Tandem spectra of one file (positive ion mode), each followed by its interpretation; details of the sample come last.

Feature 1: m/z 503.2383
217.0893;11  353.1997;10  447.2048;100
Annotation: Formula candidates: C28H36N2NaO3S+ (93% of fragment height). Retention 16.0 min.

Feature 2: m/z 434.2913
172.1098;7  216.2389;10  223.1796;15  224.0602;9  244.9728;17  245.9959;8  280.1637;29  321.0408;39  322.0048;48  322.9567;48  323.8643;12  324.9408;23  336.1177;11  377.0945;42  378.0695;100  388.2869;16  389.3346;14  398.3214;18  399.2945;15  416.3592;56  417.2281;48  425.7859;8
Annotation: Neutral losses: CH2O2 to 388.2869. By mass alone: 172.1098 C7H14N3O2+. Retention 15.7 min.

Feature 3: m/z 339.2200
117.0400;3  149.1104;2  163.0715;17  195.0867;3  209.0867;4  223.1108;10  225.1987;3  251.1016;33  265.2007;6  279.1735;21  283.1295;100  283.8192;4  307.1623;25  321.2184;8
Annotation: Composition C19H31O5+; not identified further. A better scan would help confirm this. Much of the strong signal is not assigned to this ion. Retention 17.0 min.

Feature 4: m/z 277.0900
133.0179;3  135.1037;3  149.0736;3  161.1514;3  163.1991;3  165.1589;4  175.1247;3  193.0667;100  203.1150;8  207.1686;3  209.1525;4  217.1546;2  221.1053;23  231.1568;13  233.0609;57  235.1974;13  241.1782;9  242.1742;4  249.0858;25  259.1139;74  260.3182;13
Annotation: Tentative composition C18H13O3+. A better scan would help confirm this. Much of the strong signal is not assigned to this ion. Retention 15.8 min.

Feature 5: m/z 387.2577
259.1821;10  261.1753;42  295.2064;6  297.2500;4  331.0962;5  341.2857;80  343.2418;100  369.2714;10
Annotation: Composition C24H35O4+; not identified further. A better scan would help confirm this. Much of the strong signal is not assigned to this ion. Retention 16.5 min.

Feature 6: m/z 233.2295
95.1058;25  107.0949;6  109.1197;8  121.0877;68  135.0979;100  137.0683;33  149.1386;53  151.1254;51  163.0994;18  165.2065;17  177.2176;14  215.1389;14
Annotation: Composition C17H29+; not identified further. A better scan would help confirm this. Much of the strong signal is not assigned to this ion. Retention 17.2 min.

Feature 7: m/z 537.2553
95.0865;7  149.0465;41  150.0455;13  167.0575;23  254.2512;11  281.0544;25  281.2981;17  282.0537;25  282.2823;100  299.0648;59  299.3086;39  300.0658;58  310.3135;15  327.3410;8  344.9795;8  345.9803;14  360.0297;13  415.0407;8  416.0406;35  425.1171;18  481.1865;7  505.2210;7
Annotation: By mass alone: 95.0865 C7H11+. Retention 16.6 min.

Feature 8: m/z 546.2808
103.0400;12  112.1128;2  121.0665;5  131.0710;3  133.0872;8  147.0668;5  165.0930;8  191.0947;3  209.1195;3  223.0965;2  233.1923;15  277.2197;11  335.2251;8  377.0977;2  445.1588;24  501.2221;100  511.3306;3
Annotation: Formula candidates: C22H44NO14+ (91% of fragment height). If C22H44NO14+: fragment formulas: 501.2221 C20H37O14+, 445.1588 C16H29O14+, 335.2251 C20H31O4+, 277.2197 C18H29O2+, 233.1923 C16H25O+, 165.0930 C10H13O2+, 147.0668 C6H11O4+, 133.0872 C6H13O3+, 121.0665 C8H9O+, 103.0400 C4H7O3+. Retention 16.7 min.

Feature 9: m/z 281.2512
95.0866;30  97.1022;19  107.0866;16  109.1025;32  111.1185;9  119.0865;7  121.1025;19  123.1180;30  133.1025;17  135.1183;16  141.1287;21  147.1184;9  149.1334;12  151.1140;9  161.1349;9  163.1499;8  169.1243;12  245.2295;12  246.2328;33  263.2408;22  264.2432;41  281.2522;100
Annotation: Composition C18H33O2+; not identified further. Retention 17.3 min.
Annotated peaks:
  95.0866: C7H11+ loss of C11H22O2
  97.1022: C7H13+ loss of C11H20O2
  107.0866: C8H11+ loss of C10H22O2
  109.1025: C8H13+ loss of C10H20O2
  111.1185: C8H15+ loss of C10H18O2
  119.0865: C9H11+ loss of C9H22O2
  121.1025: C9H13+ loss of C9H20O2
  123.1180: C9H15+ loss of C9H18O2
  133.1025: C10H13+ loss of C8H20O2
  135.1183: C10H15+ loss of C8H18O2
  141.1287: C9H17O+ loss of C9H16O
  147.1184: C11H15+ loss of C7H18O2
  149.1334: C11H17+ loss of C7H16O2
  151.1140: C10H15O+ loss of C8H18O
  163.1499: C12H19+ loss of C6H14O2
  169.1243: C10H17O2+ loss of C8H16
  245.2295: C18H29+ loss of 2 H2O
  263.2408: C18H31O+ loss of H2O
  281.2522: precursor

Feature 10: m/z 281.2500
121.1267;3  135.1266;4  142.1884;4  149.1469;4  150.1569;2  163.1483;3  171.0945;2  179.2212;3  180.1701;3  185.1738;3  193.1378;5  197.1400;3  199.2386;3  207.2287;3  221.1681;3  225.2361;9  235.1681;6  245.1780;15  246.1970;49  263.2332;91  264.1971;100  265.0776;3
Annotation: Composition C18H33O2+; not identified further. A better scan would help confirm this. Much of the strong signal is not assigned to this ion. Retention 15.6 min.

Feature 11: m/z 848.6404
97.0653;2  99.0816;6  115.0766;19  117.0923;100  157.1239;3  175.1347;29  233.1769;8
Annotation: Likely CC(O)COC(C)COC(C)COC(C)COC(C)COC(C)COC(C)COC(C)COC(C)COC(C)COC(C)COC(C)COC(C)COC(C)CO (C42H86O15, [M+NH4]+). Class: Organooxygen compounds. Retention 16.6 min.
Chance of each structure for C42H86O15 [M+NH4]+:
  CC(O)COC(C)COC(C)COC(C)COC(C)COC(C)COC(C)COC(C)COC(C)COC(C)COC(C)COC(C)COC(C)COC(C)CO 0.77
  not listed 0.23
Annotated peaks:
  99.0816: C6H11O+
  115.0766: C6H11O2+
  117.0923: C6H13O2+
  175.1347: C9H19O3+
  233.1769: C12H25O4+

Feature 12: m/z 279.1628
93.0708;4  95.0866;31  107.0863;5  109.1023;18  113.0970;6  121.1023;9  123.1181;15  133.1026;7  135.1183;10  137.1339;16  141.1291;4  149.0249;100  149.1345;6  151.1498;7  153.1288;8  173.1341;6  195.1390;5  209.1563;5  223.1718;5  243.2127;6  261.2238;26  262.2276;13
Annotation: Tentative composition C16H23O4+. A better scan would help confirm this. Retention 16.2 min.
Chance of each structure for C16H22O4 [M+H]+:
  Dibutyl phthalate, CCCCOC(=O)c1ccccc1C(=O)OCCCC 0.21
  Diisobutyl phthalate, CC(C)COC(=O)c1ccccc1C(=O)OCC(C)C 0.06
  MEHP, CCCCC(CC)COC(=O)c1ccccc1C(=O)O 0.03
  not listed 0.70
Annotated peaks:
  95.0866: C7H11+ loss of C9H12O4
  107.0863: C8H11+ loss of C8H12O4
  109.1023: C8H13+ loss of C8H10O4
  113.0970: C7H13O+ loss of C9H10O3
  121.1023: C9H13+ loss of C7H10O4
  123.1181: C9H15+ loss of C7H8O4
  133.1026: C10H13+ loss of C6H10O4
  135.1183: C10H15+ loss of C6H8O4
  137.1339: C10H17+ loss of C6H6O4
  149.0249: C8H5O3+ loss of C8H18O
  149.1345: C11H17+ loss of C5H6O4
  151.1498: C11H19+ loss of C5H4O4
  153.1288: C10H17O+ loss of C6H6O3
  173.1341: C13H17+ loss of C3H6O4
  209.1563: C13H21O2+ loss of C3H2O2
  223.1718: C14H23O2+ loss of C2O2

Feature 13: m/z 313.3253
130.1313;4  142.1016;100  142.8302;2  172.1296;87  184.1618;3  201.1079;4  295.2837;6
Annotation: Composition C19H41N2O+; not identified further. A better scan would help confirm this. Much of the strong signal is not assigned to this ion. Retention 17.3 min.

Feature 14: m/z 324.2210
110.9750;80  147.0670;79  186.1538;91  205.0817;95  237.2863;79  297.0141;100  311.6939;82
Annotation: Tentative composition C18H30NO4+. A better scan would help confirm this. Retention 16.0 min.

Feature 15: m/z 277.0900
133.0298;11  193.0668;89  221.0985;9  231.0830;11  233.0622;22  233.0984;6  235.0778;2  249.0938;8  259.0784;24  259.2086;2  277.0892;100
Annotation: Tentative composition C18H13O3+. Retention 15.8 min.
Annotated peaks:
  133.0298: C8H5O2+ loss of C10H8O
  193.0668: C14H9O+ loss of C4H4O2
  221.0985: C16H13O+ loss of C2O2
  231.0830: C17H11O+ loss of CH2O2
  233.0622: C16H9O2+ loss of C2H4O
  233.0984: C17H13O+ loss of CO2
  249.0938: C17H13O2+ loss of CO
  259.0784: C18H11O2+ loss of H2O
  277.0892: precursor

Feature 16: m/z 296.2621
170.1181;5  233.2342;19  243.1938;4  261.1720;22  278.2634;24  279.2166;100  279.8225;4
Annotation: Tentative composition C18H34NO2+. Retention 16.6 min.

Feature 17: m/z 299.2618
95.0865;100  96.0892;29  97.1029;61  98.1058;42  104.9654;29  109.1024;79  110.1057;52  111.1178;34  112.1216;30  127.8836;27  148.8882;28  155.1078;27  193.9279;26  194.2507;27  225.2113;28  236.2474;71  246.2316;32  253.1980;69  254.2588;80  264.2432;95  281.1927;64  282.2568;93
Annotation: By mass alone: 97.1029 C7H13+, 95.0865 C7H11+. Retention 16.4 min.

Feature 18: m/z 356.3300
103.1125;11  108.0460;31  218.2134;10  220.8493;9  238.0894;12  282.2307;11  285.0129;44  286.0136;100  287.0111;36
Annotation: By mass alone: 108.0460 C6H6NO+, 103.1125 C6H15O+. Retention 16.7 min.

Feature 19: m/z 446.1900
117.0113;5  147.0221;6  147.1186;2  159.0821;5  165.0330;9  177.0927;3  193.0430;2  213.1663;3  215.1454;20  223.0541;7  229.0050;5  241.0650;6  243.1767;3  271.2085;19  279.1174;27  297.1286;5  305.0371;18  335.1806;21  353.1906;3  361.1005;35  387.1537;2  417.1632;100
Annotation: Formula candidates: C20H34NO6P2+ (100% of fragment height). Retention 16.3 min.

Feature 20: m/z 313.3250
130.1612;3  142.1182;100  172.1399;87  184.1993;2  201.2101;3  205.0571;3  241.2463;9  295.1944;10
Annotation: Composition C19H41N2O+; not identified further. A better scan would help confirm this. Much of the strong signal is not assigned to this ion. Retention 16.3 min.

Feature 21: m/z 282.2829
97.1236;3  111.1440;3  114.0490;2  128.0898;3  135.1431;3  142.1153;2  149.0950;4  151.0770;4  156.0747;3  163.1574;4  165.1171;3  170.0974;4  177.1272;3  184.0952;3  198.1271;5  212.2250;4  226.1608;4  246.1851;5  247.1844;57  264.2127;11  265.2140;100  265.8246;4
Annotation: Composition C18H36NO+; not identified further. A better scan would help confirm this. Much of the strong signal is not assigned to this ion. Retention 16.6 min.

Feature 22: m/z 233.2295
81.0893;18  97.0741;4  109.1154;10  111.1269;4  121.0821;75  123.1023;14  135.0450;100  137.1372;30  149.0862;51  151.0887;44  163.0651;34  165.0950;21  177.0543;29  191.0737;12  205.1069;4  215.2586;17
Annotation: Composition C17H29+; not identified further. A better scan would help confirm this. Much of the strong signal is not assigned to this ion. Retention 17.2 min.

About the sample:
Species: Mus musculus
Mass spectrometer: LTQ Orbitrap Velos
Preparation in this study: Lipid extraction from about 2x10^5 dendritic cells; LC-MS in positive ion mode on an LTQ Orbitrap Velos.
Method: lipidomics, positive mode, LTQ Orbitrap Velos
Treatment: mock inoculum
Material: dendritic cells
Time: 24 h
Project: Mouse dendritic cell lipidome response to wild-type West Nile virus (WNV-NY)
Tags: omics, proteomics, West Nile virus
MassIVE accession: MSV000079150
